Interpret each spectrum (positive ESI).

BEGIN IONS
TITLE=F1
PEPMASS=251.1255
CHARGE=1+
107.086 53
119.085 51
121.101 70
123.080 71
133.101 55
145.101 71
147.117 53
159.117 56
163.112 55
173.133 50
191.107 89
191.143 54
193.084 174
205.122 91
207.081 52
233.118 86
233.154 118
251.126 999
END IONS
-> Ion C12H20NaO4+, likely [M+Na]+ of C12H20O4; structure open. Elutes at 451 s.
Annotated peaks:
107.086 C8H11+
119.085 C9H11+
121.101 C9H13+
133.101 C10H13+
145.101 C11H13+
147.117 C11H15+
159.117 C12H15+ (H5NaO4 lost)
163.112 C11H15O+ (CH5NaO3 lost)
191.107 C12H15O2+ (H5NaO2 lost)
193.084 C9H14NaO3+ (C3H6O lost)
251.126 C12H20NaO4+ precursor

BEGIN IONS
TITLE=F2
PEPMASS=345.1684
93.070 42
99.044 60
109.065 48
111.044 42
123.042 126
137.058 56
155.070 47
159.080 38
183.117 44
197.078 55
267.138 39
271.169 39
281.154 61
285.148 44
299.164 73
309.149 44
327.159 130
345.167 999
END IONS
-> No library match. Formula: undetermined. Losses from the precursor: H2O to 327.159, CH2O2 to 299.164, C2H4O2 to 285.148. Low-mass fragments fit 155.070 C8H11O3+, 111.044 C6H7O2+, 109.065 C7H9O+, 99.044 C5H7O2+, 93.070 C7H9+. Elutes at 453 s.

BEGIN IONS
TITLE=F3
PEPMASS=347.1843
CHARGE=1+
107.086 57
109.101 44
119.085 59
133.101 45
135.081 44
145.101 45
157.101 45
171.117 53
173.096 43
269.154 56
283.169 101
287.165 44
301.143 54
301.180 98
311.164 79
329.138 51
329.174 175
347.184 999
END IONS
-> Best ion formula, uncertain: C20H27O5+. This scan alone may not settle the call. Elutes at 454 s.
Annotated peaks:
107.086 C8H11+
109.101 C8H13+
119.085 C9H11+
133.101 C10H13+
135.081 C9H11O+
145.101 C11H13+
157.101 C12H13+
171.117 C13H15+
173.096 C12H13O+
269.154 C18H21O2+ (C2H6O3 lost)
283.169 C19H23O2+ (CH2O2 + H2O lost)
287.165 C18H23O3+ (C2H4O2 lost)
301.143 C18H21O4+ (C2H6O lost)
301.180 C19H25O3+ (CH2O2 lost)
311.164 C20H23O3+ (2 H2O lost)
329.174 C20H25O4+ (H2O lost)
347.184 C20H27O5+ precursor

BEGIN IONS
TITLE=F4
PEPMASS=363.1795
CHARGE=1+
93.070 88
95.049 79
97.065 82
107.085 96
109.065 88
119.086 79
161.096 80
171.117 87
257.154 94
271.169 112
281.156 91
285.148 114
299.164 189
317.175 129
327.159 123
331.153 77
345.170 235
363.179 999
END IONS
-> Best ion formula, uncertain: C20H27O6+. Elutes at 455 s.
Annotated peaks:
93.070 C7H9+
95.049 C6H7O+
97.065 C6H9O+
107.085 C8H11+
109.065 C7H9O+
119.086 C9H11+
161.096 C11H13O+
171.117 C13H15+
257.154 C17H21O2+
271.169 C18H23O2+ (C2H4O4 lost)
285.148 C18H21O3+ (C2H6O3 lost)
299.164 C19H23O3+ (CH2O2 + H2O lost)
317.175 C19H25O4+ (CH2O2 lost)
327.159 C20H23O4+ (2 H2O lost)
345.170 C20H25O5+ (H2O lost)
363.179 C20H27O6+ precursor

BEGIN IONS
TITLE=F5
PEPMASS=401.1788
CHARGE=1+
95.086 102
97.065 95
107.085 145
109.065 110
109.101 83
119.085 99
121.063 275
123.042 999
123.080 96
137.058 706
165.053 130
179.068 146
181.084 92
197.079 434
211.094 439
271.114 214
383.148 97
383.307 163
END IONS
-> Ion C17H30NaO9+, likely [M+Na]+ of C17H30O9; structure open. This scan alone may not settle the call. Elutes at 458 s.
Annotated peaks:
95.086 C7H11+
97.065 C6H9O+
107.085 C8H11+
109.065 C7H9O+
109.101 C8H13+
119.085 C9H11+
121.063 C6H10NaO+
123.042 C5H8NaO2+
137.058 C6H10NaO2+
165.053 C7H10NaO3+
179.068 C8H12NaO3+
181.084 C8H14NaO3+
197.079 C8H14NaO4+
211.094 C9H16NaO4+

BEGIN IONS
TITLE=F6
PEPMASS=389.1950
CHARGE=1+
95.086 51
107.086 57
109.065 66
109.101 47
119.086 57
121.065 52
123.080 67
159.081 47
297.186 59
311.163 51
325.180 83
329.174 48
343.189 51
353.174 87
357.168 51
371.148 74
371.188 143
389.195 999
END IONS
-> Ion formula C22H29O6+; adduct and structure open. This scan alone may not settle the call. Elutes at 458 s.
Annotated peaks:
95.086 C7H11+
107.086 C8H11+
109.065 C7H9O+
109.101 C8H13+
119.086 C9H11+
121.065 C8H9O+
159.081 C11H11O+
297.186 C20H25O2+ (C2H4O4 lost)
325.180 C21H25O3+ (CH2O2 + H2O lost)
329.174 C20H25O4+ (C2H4O2 lost)
343.189 C21H27O4+ (CH2O2 lost)
353.174 C22H25O4+ (2 H2O lost)
389.195 C22H29O6+ precursor

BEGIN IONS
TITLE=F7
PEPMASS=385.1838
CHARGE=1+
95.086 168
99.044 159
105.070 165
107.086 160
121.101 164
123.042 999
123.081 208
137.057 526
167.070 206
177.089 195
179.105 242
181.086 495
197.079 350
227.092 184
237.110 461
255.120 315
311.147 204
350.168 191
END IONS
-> Best ion formula, uncertain: C17H30NaO8+. Elutes at 460 s.
Annotated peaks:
95.086 C7H11+
99.044 C5H7O2+
105.070 C8H9+
107.086 C8H11+
121.101 C9H13+
123.042 C5H8NaO2+
137.057 C6H10NaO2+
167.070 C9H11O3+
177.089 C9H14NaO2+
179.105 C9H16NaO2+
181.086 C10H13O3+
197.079 C8H14NaO4+
227.092 C11H15O5+
237.110 C11H18NaO4+
255.120 C11H20NaO5+
311.147 C14H24NaO6+ (C3H6O2 lost)

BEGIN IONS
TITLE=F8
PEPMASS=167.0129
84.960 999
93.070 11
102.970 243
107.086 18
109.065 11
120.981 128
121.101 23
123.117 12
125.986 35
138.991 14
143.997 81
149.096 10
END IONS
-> Likely inorganic or metal-containing ion. Elutes at 460 s.

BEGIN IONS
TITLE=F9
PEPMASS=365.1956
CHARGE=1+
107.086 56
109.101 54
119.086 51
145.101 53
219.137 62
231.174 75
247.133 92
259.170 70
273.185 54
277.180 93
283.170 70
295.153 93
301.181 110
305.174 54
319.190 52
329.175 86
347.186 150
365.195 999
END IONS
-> Ion C20H29O6+, likely [M+H]+ of C20H28O6; structure open. Elutes at 461 s.
Annotated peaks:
107.086 C8H11+
109.101 C8H13+
119.086 C9H11+
145.101 C11H13+
219.137 C14H19O2+
231.174 C16H23O+
247.133 C15H19O3+
259.170 C17H23O2+
273.185 C18H25O2+ (C2H4O4 lost)
277.180 C17H25O3+ (C3H4O3 lost)
283.170 C19H23O2+ (CH6O4 lost)
301.181 C19H25O3+ (CH2O2 + H2O lost)
305.174 C18H25O4+ (C2H4O2 lost)
319.190 C19H27O4+ (CH2O2 lost)
329.175 C20H25O4+ (2 H2O lost)
347.186 C20H27O5+ (H2O lost)
365.195 C20H29O6+ precursor

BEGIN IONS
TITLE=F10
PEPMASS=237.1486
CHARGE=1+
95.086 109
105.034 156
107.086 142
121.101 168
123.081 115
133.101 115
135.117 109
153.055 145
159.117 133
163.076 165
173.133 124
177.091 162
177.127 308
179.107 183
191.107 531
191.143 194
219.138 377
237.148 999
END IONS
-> Ion C14H21O3+, likely [M+H]+ of C14H20O3; structure open. This scan alone may not settle the call. Elutes at 466 s.
Annotated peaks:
95.086 C7H11+
105.034 C7H5O+
107.086 C8H11+
121.101 C9H13+
133.101 C10H13+
135.117 C10H15+
153.055 C8H9O3+ (C6H12 lost)
159.117 C12H15+ (C2H6O3 lost)
163.076 C10H11O2+ (C4H10O lost)
173.133 C13H17+ (CH2O2 + H2O lost)
177.091 C11H13O2+ (C3H8O lost)
177.127 C12H17O+ (C2H4O2 lost)
179.107 C11H15O2+ (C3H6O lost)
191.107 C12H15O2+ (C2H6O lost)
191.143 C13H19O+ (CH2O2 lost)
219.138 C14H19O2+ (H2O lost)
237.148 C14H21O3+ precursor

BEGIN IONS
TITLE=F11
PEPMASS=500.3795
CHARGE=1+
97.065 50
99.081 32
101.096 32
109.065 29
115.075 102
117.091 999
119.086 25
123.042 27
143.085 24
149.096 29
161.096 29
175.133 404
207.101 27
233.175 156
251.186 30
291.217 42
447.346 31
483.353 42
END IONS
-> Likely PPG (8), CC(O)COC(C)COC(C)COC(C)COC(C)COC(C)COC(C)COC(C)CO (C24H50O9, [M+NH4]+). Class: Organooxygen compounds. Elutes at 469 s.
Chance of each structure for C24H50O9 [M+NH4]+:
PPG (8), CC(O)COC(C)COC(C)COC(C)COC(C)COC(C)COC(C)COC(C)CO, p=0.75
OCCCOCCCOCCCOCCCOCCCOCCCOCCCOCCCO, p=0.05
CC(O)COC(C)COC(C)COC(C)COCC(C)OCC(C)OCC(C)OCC(C)O, p=0.04
not listed, p=0.16
Annotated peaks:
97.065 C6H9O+
115.075 C6H11O2+
117.091 C6H13O2+
175.133 C9H19O3+
233.175 C12H25O4+
483.353 C24H51O9+ (NH3 lost)

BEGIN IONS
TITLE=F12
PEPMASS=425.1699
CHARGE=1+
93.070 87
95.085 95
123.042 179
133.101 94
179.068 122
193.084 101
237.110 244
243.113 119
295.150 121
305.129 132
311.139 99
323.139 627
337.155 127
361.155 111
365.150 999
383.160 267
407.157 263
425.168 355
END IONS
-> Best ion formula, uncertain: C23H25N2O6+. This scan alone may not settle the call. Elutes at 470 s.
Annotated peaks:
93.070 C7H9+
95.085 C7H11+
133.101 C10H13+
243.113 C14H15N2O2+
305.129 C19H17N2O2+
311.139 C18H19N2O3+
323.139 C19H19N2O3+
337.155 C20H21N2O3+ (C3H4O3 lost)
361.155 C22H21N2O3+ (CH2O2 + H2O lost)
365.150 C21H21N2O4+ (C2H4O2 lost)
383.160 C21H23N2O5+ (C2H2O lost)
425.168 C23H25N2O6+ precursor

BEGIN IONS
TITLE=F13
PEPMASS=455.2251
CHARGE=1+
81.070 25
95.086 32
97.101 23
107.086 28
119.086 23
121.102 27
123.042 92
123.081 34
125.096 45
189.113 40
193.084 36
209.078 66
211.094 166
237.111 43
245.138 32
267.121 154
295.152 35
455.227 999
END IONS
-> Best ion formula, uncertain: C21H36NaO9+. Elutes at 472 s.
Annotated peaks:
81.070 C6H9+
95.086 C7H11+
97.101 C7H13+
107.086 C8H11+
119.086 C9H11+
121.102 C9H13+
123.042 C5H8NaO2+
125.096 C8H13O+
189.113 C9H17O4+
193.084 C9H14NaO3+
209.078 C9H14NaO4+
211.094 C9H16NaO4+
237.111 C11H18NaO4+
245.138 C12H21O5+
267.121 C12H20NaO5+
295.152 C14H24NaO5+
455.227 C21H36NaO9+ precursor

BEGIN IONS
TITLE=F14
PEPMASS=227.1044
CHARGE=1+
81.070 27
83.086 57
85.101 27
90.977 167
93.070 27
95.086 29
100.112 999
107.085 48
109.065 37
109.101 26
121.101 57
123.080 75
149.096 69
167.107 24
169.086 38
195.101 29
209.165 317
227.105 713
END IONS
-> Ion formula C13H16NaO2+; adduct and structure open. Another ion of the same compound would help confirm this. Some main peaks are unassigned, so the spectrum may be mixed. Elutes at 473 s.

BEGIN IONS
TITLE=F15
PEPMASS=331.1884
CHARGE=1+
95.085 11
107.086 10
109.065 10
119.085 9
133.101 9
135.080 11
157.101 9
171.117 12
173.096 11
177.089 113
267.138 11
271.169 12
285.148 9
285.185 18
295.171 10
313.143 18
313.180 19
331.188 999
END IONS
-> Best ion formula, uncertain: C18H28NaO4+. This scan alone may not settle the call. Elutes at 473 s.
Annotated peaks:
95.085 C7H11+
107.086 C8H11+
109.065 C7H9O+
119.085 C9H11+
133.101 C10H13+
135.080 C9H11O+
157.101 C12H13+
171.117 C13H15+
173.096 C12H13O+
177.089 C9H14NaO2+
271.169 C18H23O2+ (H5NaO2 lost)
331.188 C18H28NaO4+ precursor

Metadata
Source given for the study: environmental samples
Instrument: Q Exactive
This injection: extract: PPL solid-phase extraction, methanol eluate; setting: dark incubation experiment; time: initial; material: seawater dissolved organic matter extract
Title: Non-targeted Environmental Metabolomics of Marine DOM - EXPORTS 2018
